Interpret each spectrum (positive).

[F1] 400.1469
strong (>30%): 136.062 [C5H6N5+] 400.146 [C15H22N5O8+ (precursor)]
medium (5-30%): 268.104 [C10H14N5O4+] 137.065 398.152 160.100 251.143 97.027
weak (<5%): 229.075 240.080 102.056 [C4H8NO2+] 242.098 395.828 254.993 345.135 148.061 276.996 196.098 218.081 125.071 159.050 183.079 380.136 290.072 192.036 229.118 176.118 179.082
Assignment: Best ion formula, uncertain: C15H22N5O8+. Likely class: Purine nucleosides. It comes off at 82 s.
Ranked candidates for C15H21N5O8 [M+H]+: 0.18 Nc1ncnc2c1ncn2C1OC(COC2OC(CO)C(O)C2O)C(O)C1O | 0.12 Nc1ncnc2c1ncn2C1OC(CO)C(O)C1OC1OC(CO)C(O)C1O | 0.12 Nc1ncnc2c1ncn2C1OC(CO)C(OC2OC(CO)C(O)C2O)C1O | 0.05 Nc1ncnc2c1ncn2C1OC(COC2OCC(O)C(O)C2O)C(O)C1O | 0.53 other

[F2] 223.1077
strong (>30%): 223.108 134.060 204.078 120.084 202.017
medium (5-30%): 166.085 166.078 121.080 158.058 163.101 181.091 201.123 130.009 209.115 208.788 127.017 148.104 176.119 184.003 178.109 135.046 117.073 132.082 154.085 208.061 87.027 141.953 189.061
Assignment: Likely formula C11H14N2O3 ([M+H]+, ion C11H15N2O3+). It comes off at 97 s.

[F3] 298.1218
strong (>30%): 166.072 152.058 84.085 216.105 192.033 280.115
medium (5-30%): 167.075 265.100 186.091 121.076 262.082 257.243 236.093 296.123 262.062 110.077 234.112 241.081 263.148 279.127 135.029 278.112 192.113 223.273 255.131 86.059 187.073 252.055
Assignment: By mass alone: 86.059 C4H8NO+. No confident formula. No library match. It comes off at 86 s.

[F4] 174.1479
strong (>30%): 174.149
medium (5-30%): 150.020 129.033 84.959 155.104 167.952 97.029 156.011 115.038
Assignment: Best ion formula, uncertain: C9H20NO2+. A better scan would help confirm this. It comes off at 47 s.

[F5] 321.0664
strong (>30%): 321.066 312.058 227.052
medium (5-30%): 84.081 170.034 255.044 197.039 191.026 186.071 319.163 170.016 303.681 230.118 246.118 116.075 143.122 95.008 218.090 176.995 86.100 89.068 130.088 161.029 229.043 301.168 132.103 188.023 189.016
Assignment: By mass alone: 84.081 C5H10N+. Possible markers: 84.081 (lysine or pipecolate immonium). No confident formula. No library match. It comes off at 84 s.

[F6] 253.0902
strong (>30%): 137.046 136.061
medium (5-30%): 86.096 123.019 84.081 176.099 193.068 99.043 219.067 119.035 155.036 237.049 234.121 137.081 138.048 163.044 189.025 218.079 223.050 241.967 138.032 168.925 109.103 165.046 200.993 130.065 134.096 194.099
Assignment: Neutral losses: C2H4O2 to 193.068. No confident formula. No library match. It comes off at 54 s.

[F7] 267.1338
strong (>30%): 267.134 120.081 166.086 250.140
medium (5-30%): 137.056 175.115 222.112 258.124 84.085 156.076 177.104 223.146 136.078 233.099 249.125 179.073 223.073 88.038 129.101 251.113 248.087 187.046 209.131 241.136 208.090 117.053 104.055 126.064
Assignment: Neutral losses: CH3NO to 222.112. By mass alone: 120.081 C8H10N+, 88.038 C3H6NO2+. Possible markers: 120.081 (phenylalanine immonium). No confident formula. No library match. It comes off at 99 s.

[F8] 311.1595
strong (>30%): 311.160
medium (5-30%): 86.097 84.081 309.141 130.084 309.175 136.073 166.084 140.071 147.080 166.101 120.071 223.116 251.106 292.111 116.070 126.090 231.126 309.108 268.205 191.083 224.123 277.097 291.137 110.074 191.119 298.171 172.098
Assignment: Best ion formula, uncertain: C15H23N2O5+. The call may need more than this one scan. It comes off at 100 s.

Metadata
Source: Mus musculus
Mass spectrometer: maXis
Preparation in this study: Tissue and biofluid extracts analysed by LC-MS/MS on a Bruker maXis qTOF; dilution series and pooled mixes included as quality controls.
Sample: treatment: poly I:C, Streptococcus; material: cecum
Dataset: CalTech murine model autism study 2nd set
